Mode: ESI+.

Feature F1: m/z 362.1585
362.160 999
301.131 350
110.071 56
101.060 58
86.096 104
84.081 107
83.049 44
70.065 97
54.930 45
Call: Formula candidates: C19H24NO6+ 0.23. Fragments with one fitting formula: 110.071 C5H8N3+, 101.060 C5H9O2+, 86.096 C5H12N+, 84.081 C5H10N+, 83.049 C5H7O+, 70.065 C4H8N+. Commonly read as 110.071 (histidine immonium), 86.096 (leucine or isoleucine immonium), 84.081 (lysine or pipecolate immonium), though other structures fit. Eluted at 0.5 min.

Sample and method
Organism: Rattus norvegicus
Mass spectrometer: Q Exactive
Material: cecum
Method: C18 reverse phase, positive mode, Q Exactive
Setting: site MI
Extract: 50% MeOH
Title: CMI - SEED - Cecum Metabolomics
Keywords: rat, cecum, SEED, CMI
Accession: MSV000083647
